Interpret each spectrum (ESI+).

Scan(Spectrum="F1", Charge="1+", Precursor=256.2635, masses=[256.264, 88.076, 57.071, 102.091, 71.086, 79.054, 171.147, 157.031], heights=[10000, 856, 836, 505, 438, 394, 344, 308], label=["C16H34NO+ precursor", "C4H10NO+ loss of C12H24", "C4H9+ loss of C12H25NO", "C5H12NO+ loss of C11H22", "C5H11+ loss of C11H23NO", "C6H7+ loss of C10H27NO", "", ""])
Annotation: [M+H]+ of C16H33NO; a weak lead is 4-Dodecylmorpholine, CCCCCCCCCCCCN1CCOCC1 or something close to it. Confidence 0.63. tR 0.4 min. Energy setting: 40.
Chance of each structure for C16H33NO [M+H]+: 4-Dodecylmorpholine, CCCCCCCCCCCCN1CCOCC1 (0.49); Palmitamide, CCCCCCCCCCCCCCCC(N)=O (0.12); 4-(4-ethyldecyl)morpholine, CCCCCCC(CC)CCCN1CCOCC1 (0.03); something else (0.36)

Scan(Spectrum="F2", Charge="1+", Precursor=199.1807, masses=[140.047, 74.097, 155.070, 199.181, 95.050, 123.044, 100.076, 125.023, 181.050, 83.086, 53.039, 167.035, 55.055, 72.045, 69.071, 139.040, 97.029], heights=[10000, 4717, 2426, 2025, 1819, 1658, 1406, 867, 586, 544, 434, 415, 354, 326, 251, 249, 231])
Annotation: Likely formula C11H22N2O ([M+H]+, ion C11H23N2O+). Much of the strong signal is not assigned to this ion. The spectrum may be mixed. tR 0.4 min. Energy setting: 40.

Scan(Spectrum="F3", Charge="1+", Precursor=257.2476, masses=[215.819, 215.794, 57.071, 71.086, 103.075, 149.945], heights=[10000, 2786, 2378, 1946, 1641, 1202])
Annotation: Tentative composition C16H33O2+. Much of the strong signal is not assigned to this ion. tR 0.4 min. Energy setting: 40.

Scan(Spectrum="F4", Charge="1+", Precursor=310.3105, masses=[310.311, 300.955, 83.086, 69.070, 57.071, 299.118, 97.102, 293.286, 240.212, 55.055, 258.760, 50.965], heights=[10000, 4651, 2849, 2681, 2656, 2487, 2335, 2249, 2135, 2106, 2091, 1869], label=["C20H40NO+ precursor", "", "C6H11+", "C5H9+", "C4H9+", "", "C7H13+", "C20H37O+ loss of NH3", "", "C4H7+", "", ""])
Annotation: Tentative composition C20H40NO+. Confidence 0.85. tR 0.4 min. Energy setting: 40.

Scan(Spectrum="F5", Charge="1+", Precursor=299.2946, masses=[299.296, 57.071, 121.947], heights=[10000, 2390, 1202], label=["C19H39O2+ precursor", "C4H9+", ""])
Annotation: The ion is C19H39O2+. This scan alone may not settle the call. Confidence 0.98. tR 0.4 min. Energy setting: 40.
Chance of each structure for C19H38O2 [M+H]+: Methyl stearate, CCCCCCCCCCCCCCCCCC(=O)OC (0.47); FA 19:0, CCCCCCCCCCCCCCCCCCC(=O)O (0.08); something else (0.45)

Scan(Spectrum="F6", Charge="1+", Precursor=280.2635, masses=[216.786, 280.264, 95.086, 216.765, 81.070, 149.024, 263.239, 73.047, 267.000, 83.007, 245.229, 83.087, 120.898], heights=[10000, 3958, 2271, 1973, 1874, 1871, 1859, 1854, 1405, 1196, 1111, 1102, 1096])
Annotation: The ion is C18H34NO+. This scan alone may not settle the call. Much of the strong signal is not assigned to this ion. tR 0.4 min. Energy setting: 40.

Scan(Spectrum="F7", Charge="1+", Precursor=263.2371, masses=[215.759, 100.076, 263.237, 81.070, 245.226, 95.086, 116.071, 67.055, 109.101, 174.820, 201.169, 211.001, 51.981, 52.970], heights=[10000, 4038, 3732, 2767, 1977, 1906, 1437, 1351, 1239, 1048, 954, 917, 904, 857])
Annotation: Tentative composition C18H31O+. The spectrum may be mixed. tR 0.4 min. Energy setting: 40.

Scan(Spectrum="F8", Charge="1+", Precursor=313.2738, masses=[313.276, 300.950, 57.071, 95.086, 71.086, 109.101, 57.034], heights=[10000, 2979, 2883, 2239, 2130, 1735, 1667], label=["C19H37O3+ precursor", "", "C4H9+", "C7H11+", "C5H11+", "C8H13+", "C3H5O+"])
Annotation: The ion is C19H37O3+. Confidence 1.00. tR 0.4 min. Energy setting: 40.

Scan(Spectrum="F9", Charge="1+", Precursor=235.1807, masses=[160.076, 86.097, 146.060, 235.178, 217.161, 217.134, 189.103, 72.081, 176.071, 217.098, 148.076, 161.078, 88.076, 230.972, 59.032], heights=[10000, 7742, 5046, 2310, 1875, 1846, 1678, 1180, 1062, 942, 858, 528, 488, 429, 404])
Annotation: Tentative composition C14H23N2O+. The spectrum may be mixed. tR 0.4 min. Energy setting: 40.

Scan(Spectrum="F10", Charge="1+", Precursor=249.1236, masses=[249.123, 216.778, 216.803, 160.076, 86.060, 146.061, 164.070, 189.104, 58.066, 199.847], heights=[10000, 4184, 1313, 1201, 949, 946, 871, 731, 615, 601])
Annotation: The ion is C13H17N2O3+. This scan alone may not settle the call. The spectrum may be mixed. tR 0.4 min. Energy setting: 40.

Scan(Spectrum="F11", Charge="1+", Precursor=263.1392, masses=[263.138, 215.878, 100.076, 81.070, 95.086, 67.055, 116.070, 215.903, 160.076, 109.102, 93.070, 58.066, 111.969, 226.862, 163.080], heights=[10000, 6807, 3604, 1969, 1870, 1537, 1431, 1257, 1186, 1118, 864, 770, 762, 746, 745], label=["C14H19N2O3+ precursor", "", "C5H10NO+ loss of C9H9NO2", "C6H9+ loss of C8H10N2O3", "C7H11+ loss of C7H8N2O3", "C5H7+ loss of C9H12N2O3", "C5H10NO2+ loss of C9H9NO", "", "C10H10NO+ loss of C4H9NO2", "C8H13+ loss of C6H6N2O3", "C7H9+ loss of C7H10N2O3", "C3H8N+", "", "", ""])
Annotation: Tentative composition C14H19N2O3+. This spectrum alone may not be enough to confirm it. Confidence 0.67. The spectrum may be mixed. tR 0.4 min. Energy setting: 40.
Chance of each structure for C14H18N2O3 [M+H]+: Prolylyphenylalanine, O=C(O)C(Cc1ccccc1)NC(=O)C1CCCN1 (0.44); something else (0.56)

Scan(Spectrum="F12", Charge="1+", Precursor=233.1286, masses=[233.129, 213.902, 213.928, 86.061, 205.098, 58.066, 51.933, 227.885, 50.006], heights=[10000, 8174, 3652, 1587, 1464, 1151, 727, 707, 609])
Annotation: The ion is C13H17N2O2+. This scan alone may not settle the call. The spectrum may be mixed. tR 0.4 min. Energy setting: 40.

Scan(Spectrum="F13", Charge="1+", Precursor=235.1440, masses=[160.075, 86.097, 146.060, 235.141, 189.102, 72.081, 176.071, 148.075, 164.070, 58.066, 217.099, 88.076, 150.055, 177.905, 137.092, 63.080], heights=[10000, 7357, 4179, 2742, 2064, 1305, 1189, 717, 691, 635, 606, 506, 497, 459, 417, 376], label=["C10H10NO+ loss of C3H9NO", "C5H12N+ loss of C8H7NO2", "C9H8NO+ loss of C4H11NO", "", "C11H13N2O+ loss of C2H6O", "C4H10N+ loss of C9H9NO2", "C10H10NO2+ loss of C3H9N", "C9H10NO+ loss of C4H9NO", "", "C3H8N+ loss of C10H11NO2", "", "C4H10NO+ loss of C9H9NO", "C8H8NO2+ loss of C5H11N", "", "", ""])
Annotation: Tentatively CC(O)CNCCc1c[nH]c2ccc(O)cc12 (C13H18N2O2, [M+H]+). Class: Indoles and derivatives. Confidence 0.53. The spectrum may be mixed. tR 0.4 min. Energy setting: 40.
Chance of each structure for C13H18N2O2 [M+H]+: CC(O)CNCCc1c[nH]c2ccc(O)cc12 (0.53); CC(CO)NCCc1c[nH]c2ccc(O)cc12 (0.04); something else (0.43)

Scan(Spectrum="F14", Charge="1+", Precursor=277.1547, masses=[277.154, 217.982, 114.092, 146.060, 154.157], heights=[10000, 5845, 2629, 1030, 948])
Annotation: Tentative composition C15H21N2O3+. This scan alone may not settle the call. The spectrum may be mixed. tR 0.4 min. Energy setting: 40.

Scan(Spectrum="F15", Charge="1+", Precursor=221.0921, masses=[58.066, 221.095, 111.081, 121.065, 193.159, 175.149, 153.091, 148.076, 74.061, 160.077, 165.091, 137.096, 109.101, 81.071, 57.071, 107.086, 133.101, 146.060], heights=[10000, 1772, 1169, 1091, 850, 823, 689, 614, 610, 551, 537, 517, 507, 452, 430, 423, 372, 367], label=["C3H8N+ loss of C8H5NO3", "C11H13N2O3+ precursor", "C7H11O+ loss of C4H2N2O2", "C8H9O+ loss of C3H4N2O2", "", "", "C9H13O2+ loss of C2N2O", "C9H10NO+ loss of C2H3NO2", "C3H8NO+ loss of C8H5NO2", "C10H10NO+ loss of CH3NO2", "C10H13O2+ loss of CN2O", "C9H13O+ loss of C2N2O2", "C8H13+ loss of C3N2O3", "C6H9+ loss of C5H4N2O3", "C4H9+ loss of C7H4N2O3", "C8H11+ loss of C3H2N2O3", "", ""])
Annotation: Likely formula C11H12N2O3 ([M+H]+, ion C11H13N2O3+). Confidence 0.77. The spectrum may be mixed. tR 0.4 min. Energy setting: 40.

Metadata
Species: Triticum aestivum
MS platform: Thermo Q Exactive HF-X Orbitrap
Strain: Zhengmai 7698
Extract: 80% methanol
Method: positive polarity, C18
Material: grain
Run details: sample source: wheat grains; cultivar: ZM7698
Project: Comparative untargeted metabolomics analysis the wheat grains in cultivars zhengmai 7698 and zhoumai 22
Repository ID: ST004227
